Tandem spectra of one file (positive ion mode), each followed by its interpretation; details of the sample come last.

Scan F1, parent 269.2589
# strong [> 25 %]
269.259 [C16H33N2O+ (precursor)]
# medium [5–25 %]
237.149,226.254 [C15H32N+ loss of HNCO],219.138,181.086,137.096 [C9H13O+],121.101 [C9H13+],109.101 [C8H13+],97.101 [C7H13+],95.085 [C7H11+],85.065 [C5H9O+],83.086 [C6H11+],83.049 [C5H7O+],81.070 [C6H9+]
ID: Ion formula probably C16H33N2O+. Another ion of the same compound would help confirm this. Confidence 0.72. Retention time: 9.5 min.

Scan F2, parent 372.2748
# strong [> 25 %]
244.154 [C12H22NO4+],226.144 [C12H20NO3+],198.149 [C11H20NO2+],143.107 [C8H15O2+],98.984,98.097 [C6H12N+]
# medium [5–25 %]
354.336,237.149,186.149 [C10H20NO2+],174.992,109.101 [C8H13+],95.086 [C7H11+],83.086 [C6H11+],81.070 [C6H9+]
ID: Ion formula probably C20H38NO5+. Confidence 0.82. Retention time: 9.5 min.

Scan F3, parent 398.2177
# strong [> 25 %]
331.118,239.092 [C12H15O5+],215.128 [C11H19O4+],177.055 [C10H9O3+],149.060 [C9H9O2+],143.070 [C7H11O3+],115.076 [C6H11O2+],111.044 [C6H7O2+],105.034 [C7H5O+]
# medium [5–25 %]
187.097 [C9H15O4+],161.081 [C7H13O4+],155.070 [C8H11O3+],129.055 [C6H9O3+],83.049 [C5H7O+]
ID: Ion C20H32NO7+, likely [M+NH4]+ of C20H28O7; structure open. Class: Benzene and substituted derivatives. A better scan would help confirm this. Confidence 0.91. Retention time: 9.5 min.
Candidates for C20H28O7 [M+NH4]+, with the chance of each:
O=C(O)CCCCCCCC(=O)OCCOCCOC(=O)c1ccccc1 (in silico) 13%
none of these 87%

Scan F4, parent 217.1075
# strong [> 25 %]
217.107 [C10H17O5+ (precursor)],173.081 [C8H13O4+ loss of C2H4O],155.070 [C8H11O3+ loss of C2H6O2],111.044 [C6H7O2+]
# medium [5–25 %]
199.112,199.096 [C10H15O4+ loss of H2O],129.055 [C6H9O3+ loss of C4H8O2],111.117 [C8H15+],101.060 [C5H9O2+],97.101 [C7H13+],89.060 [C4H9O2+],83.049 [C5H7O+],80.948,77.006
ID: [M+H]+ of C10H16O5; a weak lead is Lactone G (AA-DEG), O=C1CCCCC(=O)OCCOCCO1 or something close to it. Confidence 0.60. Retention time: 9.1 min.
Candidates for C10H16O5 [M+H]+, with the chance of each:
Lactone G (AA-DEG), O=C1CCCCC(=O)OCCOCCO1 41%
none of these 59%

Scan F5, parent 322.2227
# strong [> 25 %]
187.096,155.070 [C8H11O3+],111.044 [C6H7O2+]
# medium [5–25 %]
217.107,163.133 [C8H19O3+],161.081 [C7H13O4+],145.122 [C8H17O2+],143.070 [C7H11O3+],129.054 [C6H9O3+],115.075 [C6H11O2+],89.060 [C4H9O2+],83.049 [C5H7O+]
# weak [≤ 5 %]
305.196,97.065 [C6H9O+]
ID: The ion is C15H32NO6+. Confidence 1.00. Retention time: 9.4 min.

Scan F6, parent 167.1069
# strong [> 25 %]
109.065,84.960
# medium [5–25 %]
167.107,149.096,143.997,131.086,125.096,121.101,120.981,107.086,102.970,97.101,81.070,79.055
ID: Ion C10H15O2+, likely [M+H]+ of C10H14O2; structure open. Some main peaks are unassigned, so the spectrum may be mixed. Retention time: 8.9 min.

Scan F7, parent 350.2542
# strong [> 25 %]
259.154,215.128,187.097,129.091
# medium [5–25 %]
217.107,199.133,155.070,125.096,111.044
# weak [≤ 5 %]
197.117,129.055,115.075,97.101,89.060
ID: Ion C17H36NO6+, likely [M+NH4]+ of C17H32O6; structure open. Some main peaks are unassigned, so the spectrum may be mixed. Retention time: 9.5 min.

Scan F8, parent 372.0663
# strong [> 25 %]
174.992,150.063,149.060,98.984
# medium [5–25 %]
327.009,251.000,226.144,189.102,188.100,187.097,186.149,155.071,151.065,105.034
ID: Fragments with one fitting formula: 155.071 C8H11O3+. Retention time: 9.5 min.

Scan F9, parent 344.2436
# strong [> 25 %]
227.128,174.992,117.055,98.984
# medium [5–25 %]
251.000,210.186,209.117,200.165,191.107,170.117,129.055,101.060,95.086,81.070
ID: Ion formula probably C18H34NO5+. A better scan would help confirm this. Retention time: 9.4 min.

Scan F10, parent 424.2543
# strong [> 25 %]
169.159 [C11H21O+]
# medium [5–25 %]
319.139,275.149 [C13H23O6+],217.107 [C10H17O5+],187.097 [C9H15O4+],173.154 [C10H21O2+],173.081 [C8H13O4+],155.070 [C8H11O3+],115.112 [C7H15O+],111.044 [C6H7O2+]
# weak [≤ 5 %]
191.164,95.086,87.044
ID: Ion C19H38NO9+, likely [M+NH4]+ of C19H34O9; structure open. A better scan would help confirm this. Confidence 0.75. Retention time: 9.4 min.

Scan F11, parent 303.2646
# strong [> 25 %]
226.180 [C13H24NO2+ loss of C3H11NO]
# medium [5–25 %]
259.191,258.207 [C14H28NO3+ loss of C2H7N],208.170 [C13H22NO+ loss of C3H13NO2],180.175,163.148 [C12H19+]
# weak [≤ 5 %]
181.159,173.133,107.086
ID: Ion formula probably C16H35N2O3+. Confidence 0.60. Retention time: 9.2 min.

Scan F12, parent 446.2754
# strong [> 25 %]
156.102 [C8H14NO2+]
# medium [5–25 %]
281.102,212.165 [C12H22NO2+],128.071
# weak [≤ 5 %]
346.222,112.112
ID: Ion formula probably C22H40NO8+. A better scan would help confirm this. Confidence 0.59. Retention time: 9.5 min.

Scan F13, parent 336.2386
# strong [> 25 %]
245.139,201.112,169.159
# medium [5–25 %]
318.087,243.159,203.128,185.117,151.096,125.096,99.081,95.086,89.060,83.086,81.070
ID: Fragments with one fitting formula: 169.159 C11H21O+, 125.096 C8H13O+, 99.081 C6H11O+, 95.086 C7H11+, 89.060 C4H9O2+, 83.086 C6H11+, 81.070 C6H9+. Formula candidates: C16H34NO6+ 0.12. Retention time: 9.0 min.

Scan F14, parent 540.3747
# strong [> 25 %]
540.379 [C26H54NO10+ (precursor)],263.149 [C12H23O6+],175.097 [C8H15O4+],133.086 [C6H13O3+],89.060 [C4H9O2+],87.044 [C4H7O2+]
# medium [5–25 %]
323.170 [C14H27O8+],305.160,255.196 [C15H27O3+],239.149 [C10H23O6+],153.128 [C10H17O+],131.070 [C6H11O3+],129.055 [C6H9O3+],99.080 [C6H11O+]
ID: Ion C26H54NO10+, likely [M+NH4]+ of C26H50O10; structure open. Confidence 0.88. Retention time: 9.2 min.

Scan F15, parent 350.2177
# strong [> 25 %]
173.081 [C8H13O4+],143.107 [C8H15O2+],115.076 [C6H11O2+],113.060 [C6H9O2+]
# medium [5–25 %]
217.107 [C10H17O5+],183.138 [C11H19O2+],179.071 [C10H11O3+],155.070 [C8H11O3+],99.081 [C6H11O+]
# weak [≤ 5 %]
227.164 [C13H23O3+],205.143,155.143 [C10H19O+],111.044,97.029
ID: Ion C16H32NO7+, likely [M+NH4]+ of C16H28O7; structure open. Confidence 0.86. Retention time: 8.9 min.
Candidates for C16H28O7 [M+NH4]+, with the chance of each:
6-[2-(2-hexanoyloxyethoxy)ethoxy]-6-oxohexanoic acid, CCCCCC(=O)OCCOCCOC(=O)CCCCC(=O)O 10%
none of these 90%

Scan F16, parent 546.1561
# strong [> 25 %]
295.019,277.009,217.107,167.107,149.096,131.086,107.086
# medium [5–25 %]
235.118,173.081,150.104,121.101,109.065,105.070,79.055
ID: Fragments with one fitting formula: 173.081 C8H13O4+, 149.096 C10H13O+, 131.086 C10H11+, 121.101 C9H13+, 109.065 C7H9O+, 107.086 C8H11+, 105.070 C8H9+, 79.055 C6H7+. Formula candidates: C17H34NNaO15P+ 0.13; C21H28N3O14+ 0.09. Retention time: 9.2 min.

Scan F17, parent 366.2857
# strong [> 25 %]
231.160,115.076 [C6H11O2+]
# medium [5–25 %]
229.144,201.112 [C10H17O4+],173.118 [C9H17O3+],151.096 [C6H15O4+],133.086 [C6H13O3+],97.065 [C6H9O+],89.060 [C4H9O2+],87.044 [C4H7O2+],83.086 [C6H11+]
# weak [≤ 5 %]
249.170 [C12H25O5+],111.044 [C6H7O2+],97.101
ID: Ion C18H40NO6+, likely [M+NH4]+ of C18H36O6; structure open. Confidence 0.84. Retention time: 9.0 min.

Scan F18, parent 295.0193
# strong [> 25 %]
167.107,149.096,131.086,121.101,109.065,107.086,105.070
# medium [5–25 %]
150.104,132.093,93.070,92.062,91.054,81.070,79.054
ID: Fragments with one fitting formula: 93.070 C7H9+, 91.054 C7H7+, 81.070 C6H9+, 79.054 C6H7+. Often a marker: 91.054 (benzyl or tropylium); isomers are possible. Retention time: 9.3 min.

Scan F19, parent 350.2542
# strong [> 25 %]
229.143,227.165,183.138 [C11H19O2+],169.159 [C11H21O+],157.086 [C8H13O3+],147.117 [C11H15+],101.060 [C5H9O2+]
# medium [5–25 %]
287.201,233.138 [C11H21O5+],151.096 [C6H15O4+],143.107 [C8H15O2+],113.096 [C7H13O+],103.075 [C5H11O2+],95.086 [C7H11+]
ID: Ion formula probably C17H36NO6+. Confidence 0.57. Retention time: 9.1 min.

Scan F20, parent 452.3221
# strong [> 25 %]
452.322 [C22H46NO8+ (precursor)],335.207 [C16H31O7+],235.118 [C10H19O6+],217.107 [C10H17O5+],175.097 [C8H15O4+],133.086 [C6H13O3+],89.060 [C4H9O2+],87.044 [C4H7O2+]
# medium [5–25 %]
253.128 [C10H21O7+],151.097 [C6H15O4+],131.070 [C6H11O3+],129.055 [C6H9O3+],111.044 [C6H7O2+],83.086 [C6H11+]
ID: Ion C22H46NO8+, likely [M+NH4]+ of C22H42O8; structure open. Confidence 0.86. Retention time: 9.2 min.

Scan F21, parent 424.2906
# strong [> 25 %]
169.159 [C11H21O+]
# medium [5–25 %]
319.139,275.149,217.107 [C10H17O5+],187.097 [C9H15O4+],173.154 [C10H21O2+],173.081 [C8H13O4+],155.070 [C8H11O3+],115.112 [C7H15O+],111.044 [C6H7O2+]
# weak [≤ 5 %]
203.128,191.164 [C10H23O3+],95.086,87.044
ID: Ion C20H42NO8+, likely [M+NH4]+ of C20H38O8; structure open. A better scan would help confirm this. Confidence 0.89. Retention time: 9.4 min.

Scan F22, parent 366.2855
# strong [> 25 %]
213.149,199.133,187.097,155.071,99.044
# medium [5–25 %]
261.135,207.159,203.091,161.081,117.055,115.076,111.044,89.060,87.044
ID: Formula candidates: C18H40NO6+ 0.59. If right, neutral C18H36O6, [M+NH4]+. Under C18H40NO6+: fragments: 207.159 C10H23O4+, 199.133 C11H19O3+, 187.097 C9H15O4+, 161.081 C7H13O4+, 155.071 C8H11O3+, 117.055 C5H9O3+, 115.076 C6H11O2+, 111.044 C6H7O2+, 99.044 C5H7O2+, 89.060 C4H9O2+, 87.044 C4H7O2+. Retention time: 9.4 min.

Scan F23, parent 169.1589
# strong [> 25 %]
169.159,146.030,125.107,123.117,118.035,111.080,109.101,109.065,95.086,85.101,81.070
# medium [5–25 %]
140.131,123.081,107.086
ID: Ion C11H21O+, likely [M+H]+ of C11H20O; structure open. Retention time: 9.1 min.

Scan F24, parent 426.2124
# strong [> 25 %]
426.212 [C21H32NO8+ (precursor)],239.091 [C12H15O5+],161.060 [C10H9O2+],155.071 [C8H11O3+],149.060 [C9H9O2+],133.086 [C6H13O3+],105.034 [C7H5O+],99.044 [C5H7O2+],89.060 [C4H9O2+],87.044 [C4H7O2+]
# medium [5–25 %]
409.149,331.118 [C18H19O6+ loss of C3H13NO2],177.055 [C10H9O3+],131.070 [C6H11O3+]
ID: Ion formula probably C21H32NO8+. Confidence 0.78. Retention time: 9.6 min.

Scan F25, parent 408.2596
# strong [> 25 %]
315.181 [C16H27O6+ loss of C3H11NO2],117.055 [C5H9O3+]
# medium [5–25 %]
271.154,199.133 [C11H19O3+],109.101 [C8H13+],87.044 [C4H7O2+]
# weak [≤ 5 %]
173.117,155.107,103.075
ID: Ion C19H38NO8+, likely [M+NH4]+ of C19H34O8; structure open. Confidence 0.85. Retention time: 9.4 min.

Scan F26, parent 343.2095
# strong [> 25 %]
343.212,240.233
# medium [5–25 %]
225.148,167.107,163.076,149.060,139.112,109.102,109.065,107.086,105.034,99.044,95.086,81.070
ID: Fragments with one fitting formula: 139.112 C9H15O+, 109.102 C8H13+, 109.065 C7H9O+, 107.086 C8H11+, 99.044 C5H7O2+, 95.086 C7H11+, 81.070 C6H9+. Retention time: 9.4 min.

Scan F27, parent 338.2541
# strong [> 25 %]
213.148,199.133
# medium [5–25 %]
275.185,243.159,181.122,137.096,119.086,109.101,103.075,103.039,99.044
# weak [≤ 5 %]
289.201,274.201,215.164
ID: Ion C16H36NO6+, likely [M+NH4]+ of C16H32O6; structure open. Some main peaks are unassigned, so the spectrum may be mixed. Retention time: 9.4 min.

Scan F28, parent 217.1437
# strong [> 25 %]
203.128 [C10H19O4+ loss of CH2],135.080 [C9H11O+ loss of C2H10O3],125.096 [C8H13O+ loss of C3H8O3],107.086 [C8H11+],97.101 [C7H13+]
# medium [5–25 %]
185.117 [C10H17O3+ loss of CH4O],173.081 [C8H13O4+ loss of C3H8],157.122 [C9H17O2+ from *CCCCCCCC(=O)OC],155.070 [C8H11O3+ loss of C3H10O],153.091 [C9H13O2+ loss of C2H8O2],111.044 [C6H7O2+],93.070 [C7H9+],83.086 [C6H11+],79.054 [C6H7+]
ID: Likely Dimethyl azelate, COC(=O)CCCCCCCC(=O)OC (C11H20O4, [M+H]+). Class: Fatty Acyls. Confidence 0.71. Retention time: 9.4 min.
Candidates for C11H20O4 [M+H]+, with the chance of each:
Dimethyl azelate, COC(=O)CCCCCCCC(=O)OC 71%
10-Methoxy-10-oxodecanoic acid, COC(=O)CCCCCCCCC(=O)O 4%
none of these 25%

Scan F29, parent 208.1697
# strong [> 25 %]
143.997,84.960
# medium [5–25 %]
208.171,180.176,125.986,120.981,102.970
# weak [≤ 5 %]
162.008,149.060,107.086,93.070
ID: The ion is C13H22NO+. Another ion of the same compound would help confirm this. Some main peaks are unassigned, so the spectrum may be mixed. Retention time: 9.2 min.

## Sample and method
Source given for the study: environmental samples
MS platform: Q Exactive
Setting: coral reef
Material: reef water dissolved organic matter
Project: Moorea2021 Diel PearlJam Recharge
